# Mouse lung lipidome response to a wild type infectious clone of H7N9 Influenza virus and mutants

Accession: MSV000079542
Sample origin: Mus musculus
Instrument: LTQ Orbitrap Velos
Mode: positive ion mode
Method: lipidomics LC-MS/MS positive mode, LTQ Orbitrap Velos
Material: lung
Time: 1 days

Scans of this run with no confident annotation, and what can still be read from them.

Spectrum(spectrum="S1", pepmass=745.4987, rtS=2767, precursorCharge="1+", peak_list=[(591.5878, 9), (573.4703, 44, "C33H65O7+ (loss of C5H10NaO3P)"), (551.5194, 81), (507.3311, 3), (489.3042, 4), (415.1964, 3), (194.8867, 100)])
Result: Tentative composition C38H75NaO10P+. Class: Glycerophospholipids. This scan alone may not settle the call. Confidence 0.71.

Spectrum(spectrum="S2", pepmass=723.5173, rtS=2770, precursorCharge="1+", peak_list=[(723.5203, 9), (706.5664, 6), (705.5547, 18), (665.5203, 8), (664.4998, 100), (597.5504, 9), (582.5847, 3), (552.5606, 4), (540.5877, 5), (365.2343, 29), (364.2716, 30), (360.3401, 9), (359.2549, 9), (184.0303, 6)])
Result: Tentative composition C38H76O10P+. This ion alone may not settle the call.

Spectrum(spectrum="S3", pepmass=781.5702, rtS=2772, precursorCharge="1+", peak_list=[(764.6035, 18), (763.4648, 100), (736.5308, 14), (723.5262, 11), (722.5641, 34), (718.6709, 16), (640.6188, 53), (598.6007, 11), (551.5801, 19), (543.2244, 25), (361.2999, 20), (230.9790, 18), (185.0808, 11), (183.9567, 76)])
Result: Tentative composition C40H82N2O10P+. This scan alone may not settle the call.

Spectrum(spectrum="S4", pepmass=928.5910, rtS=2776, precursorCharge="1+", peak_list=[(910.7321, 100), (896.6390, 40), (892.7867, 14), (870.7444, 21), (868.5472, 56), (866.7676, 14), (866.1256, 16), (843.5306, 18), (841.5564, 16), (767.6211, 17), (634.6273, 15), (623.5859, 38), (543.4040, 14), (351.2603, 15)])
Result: Tentative composition C49H87NO13P+.

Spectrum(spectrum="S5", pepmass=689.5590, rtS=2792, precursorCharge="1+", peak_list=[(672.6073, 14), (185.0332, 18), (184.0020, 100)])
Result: Tentative composition C38H78N2O6P+. This scan alone may not settle the call.

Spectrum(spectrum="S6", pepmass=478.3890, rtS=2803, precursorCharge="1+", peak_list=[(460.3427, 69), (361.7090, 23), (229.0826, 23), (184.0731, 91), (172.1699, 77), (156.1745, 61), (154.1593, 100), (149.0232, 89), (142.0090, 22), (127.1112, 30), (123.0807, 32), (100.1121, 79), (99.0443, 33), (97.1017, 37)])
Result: By mass alone: 172.1699 C10H22NO+, 156.1745 C10H22N+, 154.1593 C10H20N+, 123.0807 C8H11O+, 100.1121 C6H14N+, 99.0443 C5H7O2+, 97.1017 C7H13+.

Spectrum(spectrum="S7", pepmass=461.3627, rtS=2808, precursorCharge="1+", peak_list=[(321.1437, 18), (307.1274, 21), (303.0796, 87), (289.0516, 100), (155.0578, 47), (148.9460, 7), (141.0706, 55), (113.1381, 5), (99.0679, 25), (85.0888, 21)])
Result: Tentative composition C29H49O4+. This ion alone may not settle the call. Some main peaks are unassigned, so the spectrum may be mixed.

Spectrum(spectrum="S8", pepmass=766.5596, rtS=2809, precursorCharge="1+", peak_list=[(749.6525, 6), (748.5919, 12), (721.6089, 4), (703.6222, 4), (625.5665, 100, "C39H78O3P+ (loss of CH3NO7)"), (613.5314, 4), (549.5777, 4), (511.2545, 9), (403.2635, 6, "C28H35O2+"), (375.3109, 7, "C21H43O5+"), (341.2429, 10), (267.2138, 3), (198.9073, 25), (183.9676, 8)])
Result: Tentative composition C40H81NO10P+. Confidence 0.62.

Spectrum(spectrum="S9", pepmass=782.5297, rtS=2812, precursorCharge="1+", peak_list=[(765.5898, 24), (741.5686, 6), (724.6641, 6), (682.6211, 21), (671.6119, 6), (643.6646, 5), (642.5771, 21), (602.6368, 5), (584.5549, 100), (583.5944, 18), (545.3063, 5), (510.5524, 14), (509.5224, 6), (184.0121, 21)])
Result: Tentative composition C43H77NO9P+. This scan alone may not settle the call.

Spectrum(spectrum="S10", pepmass=611.3651, rtS=2814, precursorCharge="1+", peak_list=[(555.3023, 20, "C36H44O3P+ (loss of C4H8)"), (499.2397, 100, "C32H36O3P+ (loss of C8H16)"), (443.1771, 14, "C28H28O3P+ (loss of C12H24)")])
Result: Tentative composition C40H52O3P+. Class: Benzene and substituted derivatives. Confidence 0.66.
Chance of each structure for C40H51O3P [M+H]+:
- CC(C)(C)c1ccc(OP(Oc2ccc(-c3ccccc3)cc2)Oc2ccc(C(C)(C)C)cc2C(C)(C)C)c(C(C)(C)C)c1 (in silico), p=10%
- not listed, p=90%

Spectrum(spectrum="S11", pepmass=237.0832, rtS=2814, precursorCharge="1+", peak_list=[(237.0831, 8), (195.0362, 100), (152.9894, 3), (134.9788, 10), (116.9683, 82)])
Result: Reads as calcium adduct ion (CaC8H21O3S+). Confidence 0.93.

Spectrum(spectrum="S12", pepmass=794.5912, rtS=2817, precursorCharge="1+", peak_list=[(577.5185, 100, "C37H69O4+"), (339.2898, 10, "C21H39O3+"), (313.2739, 9, "C19H37O3+"), (265.2527, 8, "C18H33O+"), (247.2419, 2), (239.2370, 5, "C16H31O+"), (198.9742, 16), (184.0733, 7, "C5H15NO4P+"), (135.1169, 2), (123.1169, 3), (121.1013, 2), (109.1013, 5, "C8H13+"), (97.1013, 3), (95.0857, 6, "C7H11+")])
Result: Tentative composition C42H85NO10P+.

Spectrum(spectrum="S13", pepmass=551.5034, rtS=2820, precursorCharge="1+", peak_list=[(533.6328, 9), (351.2789, 50), (350.3592, 30), (295.3519, 3), (271.2744, 8), (270.2237, 10), (239.1795, 100, "C18H23+"), (221.1664, 10), (165.1791, 3), (151.0373, 6), (139.1153, 3), (137.0623, 7), (125.1237, 3), (123.0313, 9)])
Result: The ion is C35H67O4+. Class: Glycerolipids. This scan alone may not settle the call. Confidence 0.98.

Spectrum(spectrum="S14", pepmass=627.5340, rtS=2820, precursorCharge="1+", peak_list=[(627.5343, 41, "C41H71O4+ (precursor)"), (341.3051, 100, "C21H41O3+"), (203.1794, 21, "C15H23+"), (133.1013, 21, "C10H13+"), (123.1169, 11, "C9H15+"), (121.1013, 14, "C9H13+"), (119.0856, 31, "C9H11+"), (109.1013, 26, "C8H13+"), (107.0857, 12, "C8H11+"), (105.0701, 23, "C8H9+"), (97.1014, 14, "C7H13+"), (95.0857, 48, "C7H11+"), (93.0701, 18, "C7H9+"), (91.0544, 26, "C7H7+")])
Result: Tentative composition C41H71O4+.

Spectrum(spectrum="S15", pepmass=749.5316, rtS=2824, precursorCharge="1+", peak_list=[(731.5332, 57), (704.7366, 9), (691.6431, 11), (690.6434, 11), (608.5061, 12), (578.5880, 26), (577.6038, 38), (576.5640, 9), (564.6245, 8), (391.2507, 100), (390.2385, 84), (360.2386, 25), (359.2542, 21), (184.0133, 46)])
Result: Tentative composition C40H78O10P+. This scan alone may not settle the call.

Spectrum(spectrum="S16", pepmass=807.5850, rtS=2825, precursorCharge="1+", peak_list=[(790.6959, 9), (789.6487, 38), (788.7140, 9), (747.5308, 8, "C39H76N2O9P+ (loss of C3H8O)"), (744.0605, 10), (653.4990, 15), (622.7025, 8), (577.6312, 33, "C40H81O+"), (525.2346, 42), (230.9583, 24), (196.1417, 12), (195.0394, 33, "C8H7N2O4+"), (185.0904, 15), (184.0381, 100, "C4H11NO5P+")])
Result: Likely the lipid PC 34:2;O2 (C42H80NO10P, [M+NH4]+). This scan alone may not settle the call. Confidence 0.74.

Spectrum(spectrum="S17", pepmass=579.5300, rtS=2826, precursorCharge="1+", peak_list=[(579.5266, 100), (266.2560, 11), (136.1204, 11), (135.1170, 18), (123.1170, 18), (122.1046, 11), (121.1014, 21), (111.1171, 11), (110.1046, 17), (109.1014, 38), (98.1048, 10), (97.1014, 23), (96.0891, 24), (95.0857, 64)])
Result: By mass alone: 135.1170 C10H15+, 123.1170 C9H15+, 121.1014 C9H13+, 111.1171 C8H15+, 109.1014 C8H13+, 97.1014 C7H13+, 95.0857 C7H11+.

Spectrum(spectrum="S18", pepmass=771.5142, rtS=2834, precursorCharge="1+", peak_list=[(753.6798, 3), (617.5123, 8, "C39H69O5+ (loss of C3H7O5P)"), (600.4685, 4), (599.5164, 100, "C36H72O4P+ (loss of C6H4O6)"), (577.5560, 71, "C38H73O3+ (loss of C4H3O7P)"), (515.3701, 4), (507.2746, 3), (441.3418, 2), (194.9016, 82), (184.0795, 2)])
Result: Tentative composition C42H76O10P+.

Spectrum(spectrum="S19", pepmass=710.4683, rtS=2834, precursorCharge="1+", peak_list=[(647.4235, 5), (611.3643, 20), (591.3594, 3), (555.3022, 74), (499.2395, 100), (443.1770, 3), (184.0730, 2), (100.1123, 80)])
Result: By mass alone: 100.1123 C6H14N+. Ranked ion formulas (unconfirmed): C35H68NO13+ (score 0.48, explains 100%).

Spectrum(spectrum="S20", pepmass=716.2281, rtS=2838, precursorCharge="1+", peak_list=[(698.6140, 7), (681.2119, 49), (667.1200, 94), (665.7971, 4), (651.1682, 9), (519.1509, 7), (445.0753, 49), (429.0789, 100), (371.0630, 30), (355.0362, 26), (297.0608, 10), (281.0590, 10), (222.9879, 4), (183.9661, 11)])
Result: Likely siloxane background ion. This scan alone may not settle the call. Confidence 0.93.

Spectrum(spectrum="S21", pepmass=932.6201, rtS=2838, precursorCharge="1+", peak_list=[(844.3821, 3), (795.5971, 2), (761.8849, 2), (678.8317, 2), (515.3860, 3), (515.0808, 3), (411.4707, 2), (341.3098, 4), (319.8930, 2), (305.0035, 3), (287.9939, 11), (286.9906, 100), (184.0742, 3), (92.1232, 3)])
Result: Tentatively the lipid PI 40:4 (C49H87O13P, [M+NH4]+). This scan alone may not settle the call. Confidence 0.68.

Spectrum(spectrum="S22", pepmass=721.5800, rtS=2840, peak_list=[(703.5743, 28, "C39H80N2O6P+ (loss of H2O)"), (185.9850, 13), (185.0024, 31), (184.0164, 100, "C7H7NO3P+")])
Result: Tentatively the lipid SM 34:0;O3 (C39H81N2O7P, [M+H]+). This scan alone may not settle the call. Confidence 0.65.

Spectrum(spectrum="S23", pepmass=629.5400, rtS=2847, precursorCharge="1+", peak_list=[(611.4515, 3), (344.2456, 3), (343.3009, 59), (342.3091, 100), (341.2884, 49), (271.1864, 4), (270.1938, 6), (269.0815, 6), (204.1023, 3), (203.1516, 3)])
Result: Tentative composition C41H71O4+. The selected precursor is its M+2 isotope peak.

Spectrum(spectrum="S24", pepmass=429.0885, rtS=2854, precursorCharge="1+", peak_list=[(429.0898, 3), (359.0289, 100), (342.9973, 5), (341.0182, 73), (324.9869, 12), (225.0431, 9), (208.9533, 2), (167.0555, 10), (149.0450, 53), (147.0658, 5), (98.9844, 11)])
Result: Likely siloxane background ion. Confidence 0.95.

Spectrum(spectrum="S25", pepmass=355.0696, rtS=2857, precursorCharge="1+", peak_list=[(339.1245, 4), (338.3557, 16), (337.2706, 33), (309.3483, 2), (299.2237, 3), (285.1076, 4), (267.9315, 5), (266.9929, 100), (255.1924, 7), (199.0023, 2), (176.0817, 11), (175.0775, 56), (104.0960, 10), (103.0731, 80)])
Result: Likely siloxane background ion. This scan alone may not settle the call. Confidence 0.93.

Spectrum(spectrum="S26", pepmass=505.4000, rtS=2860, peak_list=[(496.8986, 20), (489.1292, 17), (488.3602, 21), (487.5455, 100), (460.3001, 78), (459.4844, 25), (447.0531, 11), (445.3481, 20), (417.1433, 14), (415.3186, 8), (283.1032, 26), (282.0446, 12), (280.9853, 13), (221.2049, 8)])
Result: Tentative composition C30H53N2O4+. This scan alone may not settle the call. Some main peaks are unassigned, so the spectrum may be mixed.

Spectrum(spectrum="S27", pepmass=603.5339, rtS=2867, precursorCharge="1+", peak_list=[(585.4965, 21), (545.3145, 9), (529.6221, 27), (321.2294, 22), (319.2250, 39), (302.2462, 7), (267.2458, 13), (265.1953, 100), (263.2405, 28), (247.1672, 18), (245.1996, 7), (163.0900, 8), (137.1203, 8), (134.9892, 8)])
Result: The ion is C39H71O4+. This scan alone may not settle the call.

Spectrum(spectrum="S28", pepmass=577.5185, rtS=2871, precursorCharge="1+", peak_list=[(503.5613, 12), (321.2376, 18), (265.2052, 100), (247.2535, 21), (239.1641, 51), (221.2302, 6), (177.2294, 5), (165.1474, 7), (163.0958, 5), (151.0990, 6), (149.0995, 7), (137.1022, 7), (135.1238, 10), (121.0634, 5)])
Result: The ion is C37H69O4+. This scan alone may not settle the call.

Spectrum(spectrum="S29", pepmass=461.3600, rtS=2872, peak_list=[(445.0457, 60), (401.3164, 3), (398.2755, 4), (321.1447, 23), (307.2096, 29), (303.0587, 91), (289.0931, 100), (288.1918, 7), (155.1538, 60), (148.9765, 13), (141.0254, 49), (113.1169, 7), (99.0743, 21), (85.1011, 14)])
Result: Tentative composition C29H49O4+. This scan alone may not settle the call. Some main peaks are unassigned, so the spectrum may be mixed.
